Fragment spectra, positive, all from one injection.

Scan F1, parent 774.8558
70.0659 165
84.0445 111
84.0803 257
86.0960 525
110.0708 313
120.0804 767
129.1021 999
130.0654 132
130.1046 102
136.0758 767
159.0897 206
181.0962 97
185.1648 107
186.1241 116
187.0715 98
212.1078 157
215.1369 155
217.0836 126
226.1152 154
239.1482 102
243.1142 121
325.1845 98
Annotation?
Small ions: 130.0654 C9H8N+, 110.0708 C5H8N3+, 86.0960 C5H12N+, 84.0803 C5H10N+, 84.0445 C4H6NO+, 70.0659 C4H8N+. No formula scored well. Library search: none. Eluted at 4.5 min.

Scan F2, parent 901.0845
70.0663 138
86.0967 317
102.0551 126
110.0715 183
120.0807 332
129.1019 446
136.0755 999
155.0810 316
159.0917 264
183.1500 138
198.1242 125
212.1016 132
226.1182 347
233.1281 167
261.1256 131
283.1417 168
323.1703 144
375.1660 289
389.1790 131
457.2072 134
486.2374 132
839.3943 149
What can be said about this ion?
Small ions: 102.0551 C4H8NO2+, 86.0967 C5H12N+. No formula scored well. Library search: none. Eluted at 4.5 min.

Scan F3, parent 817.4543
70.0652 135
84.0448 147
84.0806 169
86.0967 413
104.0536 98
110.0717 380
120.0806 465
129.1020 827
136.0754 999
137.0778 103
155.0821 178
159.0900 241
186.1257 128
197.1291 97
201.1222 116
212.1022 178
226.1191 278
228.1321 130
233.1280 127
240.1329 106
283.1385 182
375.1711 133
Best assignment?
Small ions: 86.0967 C5H12N+, 84.0806 C5H10N+, 84.0448 C4H6NO+, 70.0652 C4H8N+. No formula scored well. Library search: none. Eluted at 4.5 min.

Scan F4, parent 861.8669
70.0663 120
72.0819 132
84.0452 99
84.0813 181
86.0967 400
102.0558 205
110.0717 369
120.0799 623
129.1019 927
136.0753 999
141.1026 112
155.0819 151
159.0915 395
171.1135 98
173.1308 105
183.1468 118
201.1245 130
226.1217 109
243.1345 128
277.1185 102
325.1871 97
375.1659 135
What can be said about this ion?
Small ions: 141.1026 C7H13N2O+, 86.0967 C5H12N+, 84.0813 C5H10N+. No formula scored well. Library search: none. Eluted at 4.5 min.

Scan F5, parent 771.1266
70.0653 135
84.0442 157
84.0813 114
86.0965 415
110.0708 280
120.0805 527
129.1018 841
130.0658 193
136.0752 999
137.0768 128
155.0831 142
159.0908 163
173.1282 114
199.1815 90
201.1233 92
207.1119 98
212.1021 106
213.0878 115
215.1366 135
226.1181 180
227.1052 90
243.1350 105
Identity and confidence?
Small ions: 130.0658 C9H8N+, 110.0708 C5H8N3+, 86.0965 C5H12N+, 84.0813 C5H10N+, 84.0442 C4H6NO+, 70.0653 C4H8N+. No formula scored well. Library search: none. Eluted at 4.5 min.

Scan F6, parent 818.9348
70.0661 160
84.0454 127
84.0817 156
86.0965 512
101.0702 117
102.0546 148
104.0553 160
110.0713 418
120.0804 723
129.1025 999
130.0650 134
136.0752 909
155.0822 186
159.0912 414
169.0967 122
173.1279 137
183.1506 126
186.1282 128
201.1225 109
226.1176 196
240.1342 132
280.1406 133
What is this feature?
Small ions: 130.0650 C9H8N+, 102.0546 C4H8NO2+, 101.0702 C4H9N2O+, 86.0965 C5H12N+. No formula scored well. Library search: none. Eluted at 4.5 min.

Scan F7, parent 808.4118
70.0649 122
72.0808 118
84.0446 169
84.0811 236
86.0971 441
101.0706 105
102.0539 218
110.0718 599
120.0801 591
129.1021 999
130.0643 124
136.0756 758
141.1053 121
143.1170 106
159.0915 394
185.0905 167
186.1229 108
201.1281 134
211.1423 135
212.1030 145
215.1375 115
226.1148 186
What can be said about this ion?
Small ions: 130.0643 C9H8N+, 101.0706 C4H9N2O+, 86.0971 C5H12N+, 84.0811 C5H10N+, 84.0446 C4H6NO+, 72.0808 C4H10N+, 70.0649 C4H8N+. No formula scored well. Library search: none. Eluted at 4.5 min.

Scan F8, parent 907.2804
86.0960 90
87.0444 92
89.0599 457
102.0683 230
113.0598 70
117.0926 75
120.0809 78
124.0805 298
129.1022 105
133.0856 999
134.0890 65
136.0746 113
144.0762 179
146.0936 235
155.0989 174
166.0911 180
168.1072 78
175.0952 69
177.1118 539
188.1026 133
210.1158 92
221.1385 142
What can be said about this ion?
Small ions: 144.0762 C5H10N3O2+, 113.0598 C6H9O2+, 89.0599 C4H9O2+, 87.0444 C4H7O2+, 86.0960 C5H12N+. No formula scored well. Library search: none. Eluted at 4.8 min.

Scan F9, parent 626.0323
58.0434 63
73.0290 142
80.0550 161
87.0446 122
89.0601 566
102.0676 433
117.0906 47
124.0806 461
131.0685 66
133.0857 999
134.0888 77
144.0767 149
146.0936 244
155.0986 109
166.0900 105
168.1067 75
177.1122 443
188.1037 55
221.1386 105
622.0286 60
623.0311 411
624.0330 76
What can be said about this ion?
Small ions: 133.0857 C6H13O3+, 89.0601 C4H9O2+, 87.0446 C4H7O2+, 73.0290 C3H5O2+. No formula scored well. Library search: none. Eluted at 4.9 min.

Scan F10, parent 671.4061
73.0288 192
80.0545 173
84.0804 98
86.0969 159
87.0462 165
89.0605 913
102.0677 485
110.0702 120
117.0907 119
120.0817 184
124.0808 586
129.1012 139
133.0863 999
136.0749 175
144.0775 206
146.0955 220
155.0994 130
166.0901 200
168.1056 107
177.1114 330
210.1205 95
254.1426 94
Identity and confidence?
Small ions: 146.0955 C10H12N+, 133.0863 C6H13O3+, 86.0969 C5H12N+, 84.0804 C5H10N+, 73.0288 C3H5O2+. No formula scored well. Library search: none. Eluted at 4.9 min.

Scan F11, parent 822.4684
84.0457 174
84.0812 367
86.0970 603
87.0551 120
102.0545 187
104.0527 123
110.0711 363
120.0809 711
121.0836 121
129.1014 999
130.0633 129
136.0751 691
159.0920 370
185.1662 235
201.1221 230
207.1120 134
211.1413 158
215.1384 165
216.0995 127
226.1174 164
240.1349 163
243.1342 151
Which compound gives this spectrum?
Small ions: 110.0711 C5H8N3+, 102.0545 C4H8NO2+, 87.0551 C3H7N2O+, 86.0970 C5H12N+, 84.0812 C5H10N+. No formula scored well. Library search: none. Eluted at 5.0 min.

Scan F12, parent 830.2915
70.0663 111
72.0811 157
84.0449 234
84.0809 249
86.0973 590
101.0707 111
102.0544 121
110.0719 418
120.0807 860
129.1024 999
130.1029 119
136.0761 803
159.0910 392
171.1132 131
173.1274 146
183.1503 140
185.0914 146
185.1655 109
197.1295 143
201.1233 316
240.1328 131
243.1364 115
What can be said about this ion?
Small ions: 102.0544 C4H8NO2+, 101.0707 C4H9N2O+, 84.0809 C5H10N+, 84.0449 C4H6NO+, 72.0811 C4H10N+. No formula scored well. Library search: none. Eluted at 5.0 min.

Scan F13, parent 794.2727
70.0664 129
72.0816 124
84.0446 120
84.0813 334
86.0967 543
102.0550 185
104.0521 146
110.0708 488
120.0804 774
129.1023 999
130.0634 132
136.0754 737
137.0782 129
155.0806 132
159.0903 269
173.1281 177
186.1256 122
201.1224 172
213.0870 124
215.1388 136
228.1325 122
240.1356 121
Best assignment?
Small ions: 110.0708 C5H8N3+, 102.0550 C4H8NO2+, 86.0967 C5H12N+, 84.0813 C5H10N+, 84.0446 C4H6NO+. No formula scored well. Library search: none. Eluted at 5.0 min.

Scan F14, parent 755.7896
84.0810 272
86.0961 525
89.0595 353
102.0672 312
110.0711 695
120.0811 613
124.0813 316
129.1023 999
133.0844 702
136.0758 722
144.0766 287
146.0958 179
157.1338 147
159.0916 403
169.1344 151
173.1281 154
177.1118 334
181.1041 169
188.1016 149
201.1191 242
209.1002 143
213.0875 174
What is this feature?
Small ions: 157.1338 C8H17N2O+, 146.0958 C10H12N+, 144.0766 C5H10N3O2+, 110.0711 C5H8N3+, 89.0595 C4H9O2+, 86.0961 C5H12N+, 84.0810 C5H10N+. No formula scored well. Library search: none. Eluted at 5.0 min.

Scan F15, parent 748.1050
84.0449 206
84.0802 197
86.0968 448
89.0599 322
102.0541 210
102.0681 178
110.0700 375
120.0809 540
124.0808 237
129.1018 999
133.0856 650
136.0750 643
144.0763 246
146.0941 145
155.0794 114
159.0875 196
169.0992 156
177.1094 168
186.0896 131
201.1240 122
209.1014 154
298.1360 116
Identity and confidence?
Small ions: 144.0763 C5H10N3O2+, 102.0541 C4H8NO2+, 89.0599 C4H9O2+, 86.0968 C5H12N+, 84.0802 C5H10N+, 84.0449 C4H6NO+. No formula scored well. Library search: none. Eluted at 5.0 min.

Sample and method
Species: Homo sapiens
MS platform: impact
Sample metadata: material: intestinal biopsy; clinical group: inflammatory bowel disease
Tags: IBD, Biopsy, GNPS, metabolomics
Accession: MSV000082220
